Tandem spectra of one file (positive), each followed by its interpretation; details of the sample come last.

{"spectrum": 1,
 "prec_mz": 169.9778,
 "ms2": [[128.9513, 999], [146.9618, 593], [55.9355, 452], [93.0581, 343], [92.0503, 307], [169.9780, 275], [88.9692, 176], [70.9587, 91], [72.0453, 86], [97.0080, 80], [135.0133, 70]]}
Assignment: Reads as inorganic or metal-containing ion. (p = 0.80). tR 727 s.

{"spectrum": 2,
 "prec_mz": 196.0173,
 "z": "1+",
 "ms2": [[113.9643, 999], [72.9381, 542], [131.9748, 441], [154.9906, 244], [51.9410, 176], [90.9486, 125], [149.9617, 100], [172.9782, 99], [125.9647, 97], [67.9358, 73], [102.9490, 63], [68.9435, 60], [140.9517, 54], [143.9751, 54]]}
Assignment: Reads as inorganic or metal-containing ion. (p = 0.80). tR 728 s.

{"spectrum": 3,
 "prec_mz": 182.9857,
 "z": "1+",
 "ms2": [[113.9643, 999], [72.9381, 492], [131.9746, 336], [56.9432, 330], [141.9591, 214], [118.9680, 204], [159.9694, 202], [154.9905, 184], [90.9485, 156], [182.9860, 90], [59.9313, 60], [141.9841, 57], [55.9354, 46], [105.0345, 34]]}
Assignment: Reads as inorganic or metal-containing ion. (p = 0.80). tR 728 s.

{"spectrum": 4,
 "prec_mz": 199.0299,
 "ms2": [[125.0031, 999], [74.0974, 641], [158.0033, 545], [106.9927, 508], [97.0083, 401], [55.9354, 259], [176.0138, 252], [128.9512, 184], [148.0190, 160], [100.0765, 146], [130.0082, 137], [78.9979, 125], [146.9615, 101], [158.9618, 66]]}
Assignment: Formula: undetermined. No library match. tR 728 s.

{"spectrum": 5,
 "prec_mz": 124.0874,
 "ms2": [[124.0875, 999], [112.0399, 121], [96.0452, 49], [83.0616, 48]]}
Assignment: The ion is C6H10N3+. This scan alone may not settle the call. tR 729 s.

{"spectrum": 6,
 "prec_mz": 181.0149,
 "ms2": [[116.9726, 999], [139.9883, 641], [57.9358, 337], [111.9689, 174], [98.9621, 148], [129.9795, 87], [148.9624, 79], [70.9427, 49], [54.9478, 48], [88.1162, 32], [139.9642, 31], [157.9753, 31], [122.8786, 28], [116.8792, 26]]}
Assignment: Reads as inorganic or metal-containing ion. (p = 0.80). tR 729 s.

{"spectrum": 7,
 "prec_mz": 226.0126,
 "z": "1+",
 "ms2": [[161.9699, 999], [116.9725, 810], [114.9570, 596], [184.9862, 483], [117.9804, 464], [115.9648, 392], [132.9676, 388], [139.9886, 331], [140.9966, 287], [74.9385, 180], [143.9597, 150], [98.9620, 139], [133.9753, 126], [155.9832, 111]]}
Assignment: Reads as inorganic or metal-containing ion. (p = 0.80). tR 729 s.

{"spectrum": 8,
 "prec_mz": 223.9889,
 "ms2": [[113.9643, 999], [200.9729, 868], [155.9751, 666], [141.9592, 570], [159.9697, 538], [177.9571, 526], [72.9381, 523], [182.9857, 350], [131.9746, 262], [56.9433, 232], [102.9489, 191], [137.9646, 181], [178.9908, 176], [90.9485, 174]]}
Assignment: Reads as inorganic or metal-containing ion. (p = 0.80). tR 729 s.

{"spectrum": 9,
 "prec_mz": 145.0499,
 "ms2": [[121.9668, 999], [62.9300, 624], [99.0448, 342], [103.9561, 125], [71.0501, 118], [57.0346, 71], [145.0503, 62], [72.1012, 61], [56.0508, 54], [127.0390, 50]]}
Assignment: The ion is C6H9O4+. Some main peaks are unassigned, so the spectrum may be mixed. tR 729 s.

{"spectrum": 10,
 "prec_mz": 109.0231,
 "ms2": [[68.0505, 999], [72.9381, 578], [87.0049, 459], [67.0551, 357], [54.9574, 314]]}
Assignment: Reads as inorganic or metal-containing ion. This scan alone may not settle the call. (p = 0.78). tR 729 s.

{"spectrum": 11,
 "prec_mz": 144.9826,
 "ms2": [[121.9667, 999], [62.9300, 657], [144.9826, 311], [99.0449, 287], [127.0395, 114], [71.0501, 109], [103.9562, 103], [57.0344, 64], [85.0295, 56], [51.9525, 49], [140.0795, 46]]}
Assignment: Reads as inorganic or metal-containing ion. This scan alone may not settle the call. (p = 0.78). tR 730 s.

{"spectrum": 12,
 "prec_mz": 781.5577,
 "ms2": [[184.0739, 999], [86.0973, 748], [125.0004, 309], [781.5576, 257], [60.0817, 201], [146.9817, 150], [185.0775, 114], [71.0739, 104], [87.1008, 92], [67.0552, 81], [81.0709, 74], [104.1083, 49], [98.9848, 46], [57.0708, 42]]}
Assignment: Formula: undetermined. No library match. tR 730 s.

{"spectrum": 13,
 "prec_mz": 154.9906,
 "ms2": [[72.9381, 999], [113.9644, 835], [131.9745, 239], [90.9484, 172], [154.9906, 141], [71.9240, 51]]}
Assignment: Reads as inorganic or metal-containing ion. (p = 0.80). tR 731 s.

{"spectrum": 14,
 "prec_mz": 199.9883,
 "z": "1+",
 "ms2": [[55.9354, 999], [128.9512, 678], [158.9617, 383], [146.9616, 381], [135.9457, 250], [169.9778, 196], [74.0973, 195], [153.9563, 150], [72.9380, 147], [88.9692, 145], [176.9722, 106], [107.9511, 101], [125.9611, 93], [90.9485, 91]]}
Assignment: Reads as inorganic or metal-containing ion. (p = 0.80). tR 731 s.

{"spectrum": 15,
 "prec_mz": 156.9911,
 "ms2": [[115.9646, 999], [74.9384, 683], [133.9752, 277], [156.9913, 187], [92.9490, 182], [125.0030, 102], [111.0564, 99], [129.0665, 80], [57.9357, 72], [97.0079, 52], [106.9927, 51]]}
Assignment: Reads as inorganic or metal-containing ion. (p = 0.80). tR 732 s.

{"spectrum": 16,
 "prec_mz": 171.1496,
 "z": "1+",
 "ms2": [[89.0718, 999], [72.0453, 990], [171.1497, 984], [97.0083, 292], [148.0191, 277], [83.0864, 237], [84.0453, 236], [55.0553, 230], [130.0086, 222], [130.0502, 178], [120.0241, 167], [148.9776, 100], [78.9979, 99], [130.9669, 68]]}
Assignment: C9H19N2O+; most likely C9H18N2O as [M+H]+. No structure assigned. (p = 0.78). tR 732 s.
Fragment ions: 171.1497 C9H19N2O+ (precursor); 89.0718 C3H9N2O+ loss of C6H10; 84.0453 C4H6NO+ loss of C5H13N; 83.0864 C6H11+ loss of C3H8N2O; 72.0453 C3H6NO+ loss of C6H13N; 55.0553 C4H7+
Possible structures for C9H18N2O [M+H]+ (probability): 3-Cyclohexyl-1,1-dimethylurea, CN(C)C(=O)NC1CCCCC1: 43%; other: 57%

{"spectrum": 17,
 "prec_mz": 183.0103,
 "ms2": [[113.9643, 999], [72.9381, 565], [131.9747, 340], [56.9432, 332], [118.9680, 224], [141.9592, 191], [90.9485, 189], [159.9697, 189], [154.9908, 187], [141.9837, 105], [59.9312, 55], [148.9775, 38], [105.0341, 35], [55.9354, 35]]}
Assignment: Reads as inorganic or metal-containing ion. (p = 0.80). tR 732 s.

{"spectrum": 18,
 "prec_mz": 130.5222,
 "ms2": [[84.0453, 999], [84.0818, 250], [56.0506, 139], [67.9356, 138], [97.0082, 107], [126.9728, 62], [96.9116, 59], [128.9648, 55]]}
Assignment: Formula: undetermined. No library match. tR 732 s.

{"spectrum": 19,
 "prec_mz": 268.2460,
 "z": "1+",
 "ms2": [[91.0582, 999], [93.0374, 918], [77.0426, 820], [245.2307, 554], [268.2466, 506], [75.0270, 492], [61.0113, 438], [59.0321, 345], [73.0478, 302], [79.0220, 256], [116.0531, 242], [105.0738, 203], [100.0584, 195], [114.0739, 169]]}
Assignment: Formula: undetermined. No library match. tR 733 s.

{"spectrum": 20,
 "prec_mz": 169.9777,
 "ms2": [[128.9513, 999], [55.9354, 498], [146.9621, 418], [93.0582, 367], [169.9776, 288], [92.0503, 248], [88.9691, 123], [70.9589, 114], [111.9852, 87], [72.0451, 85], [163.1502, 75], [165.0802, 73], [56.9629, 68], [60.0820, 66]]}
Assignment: Reads as inorganic or metal-containing ion. (p = 0.80). tR 733 s.

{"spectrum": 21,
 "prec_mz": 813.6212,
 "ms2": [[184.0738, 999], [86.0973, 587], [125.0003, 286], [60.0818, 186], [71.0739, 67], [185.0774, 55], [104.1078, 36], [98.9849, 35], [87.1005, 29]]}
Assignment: Formula: undetermined. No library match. tR 733 s.

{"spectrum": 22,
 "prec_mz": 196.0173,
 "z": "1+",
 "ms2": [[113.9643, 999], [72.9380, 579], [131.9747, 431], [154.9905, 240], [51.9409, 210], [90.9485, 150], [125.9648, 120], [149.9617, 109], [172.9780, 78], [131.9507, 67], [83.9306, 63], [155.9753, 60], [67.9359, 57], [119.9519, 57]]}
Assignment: Reads as inorganic or metal-containing ion. (p = 0.80). tR 734 s.

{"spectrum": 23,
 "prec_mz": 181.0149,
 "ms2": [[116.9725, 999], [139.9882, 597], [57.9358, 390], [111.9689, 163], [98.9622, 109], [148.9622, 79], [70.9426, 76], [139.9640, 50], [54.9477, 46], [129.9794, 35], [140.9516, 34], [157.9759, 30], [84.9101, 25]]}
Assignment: Reads as inorganic or metal-containing ion. (p = 0.80). tR 734 s.

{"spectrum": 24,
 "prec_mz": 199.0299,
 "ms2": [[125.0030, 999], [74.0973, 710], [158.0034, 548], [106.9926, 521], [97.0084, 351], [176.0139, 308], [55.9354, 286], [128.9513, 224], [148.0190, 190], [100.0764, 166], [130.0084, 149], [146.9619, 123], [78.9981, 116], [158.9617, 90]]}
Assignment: Formula: undetermined. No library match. tR 735 s.

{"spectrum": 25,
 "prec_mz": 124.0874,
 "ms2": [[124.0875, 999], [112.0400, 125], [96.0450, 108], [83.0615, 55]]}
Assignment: Best ion formula, uncertain: C6H10N3+. This scan alone may not settle the call. tR 735 s.

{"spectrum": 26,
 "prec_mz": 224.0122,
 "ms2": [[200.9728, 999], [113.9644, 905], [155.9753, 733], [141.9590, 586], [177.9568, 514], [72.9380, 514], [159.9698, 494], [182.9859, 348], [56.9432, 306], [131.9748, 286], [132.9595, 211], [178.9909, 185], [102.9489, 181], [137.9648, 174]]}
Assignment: Reads as inorganic or metal-containing ion. (p = 0.80). tR 735 s.

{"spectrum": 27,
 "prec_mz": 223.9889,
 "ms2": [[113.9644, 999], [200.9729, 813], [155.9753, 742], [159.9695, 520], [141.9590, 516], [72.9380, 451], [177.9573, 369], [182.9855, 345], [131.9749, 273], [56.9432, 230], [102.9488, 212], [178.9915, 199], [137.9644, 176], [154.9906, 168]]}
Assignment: Reads as inorganic or metal-containing ion. (p = 0.80). tR 735 s.

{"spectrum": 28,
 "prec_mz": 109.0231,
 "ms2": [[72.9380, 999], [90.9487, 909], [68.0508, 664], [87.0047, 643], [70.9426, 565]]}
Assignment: Reads as inorganic or metal-containing ion. This scan alone may not settle the call. (p = 0.78). tR 736 s.

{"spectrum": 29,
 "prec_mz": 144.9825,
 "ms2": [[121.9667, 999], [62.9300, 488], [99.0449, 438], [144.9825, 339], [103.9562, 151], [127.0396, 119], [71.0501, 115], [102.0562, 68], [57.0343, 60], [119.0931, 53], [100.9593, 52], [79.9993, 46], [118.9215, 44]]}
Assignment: Reads as inorganic or metal-containing ion. This scan alone may not settle the call. (p = 0.78). tR 736 s.

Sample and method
Organism or sample type: Mus musculus domesticus
Mass spectrometer: Q Exactive
Study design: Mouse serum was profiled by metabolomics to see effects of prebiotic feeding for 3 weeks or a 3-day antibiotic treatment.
Material: serum
Study: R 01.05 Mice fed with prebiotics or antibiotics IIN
Keywords: Mice serum, antibiotics, prebiotics
MassIVE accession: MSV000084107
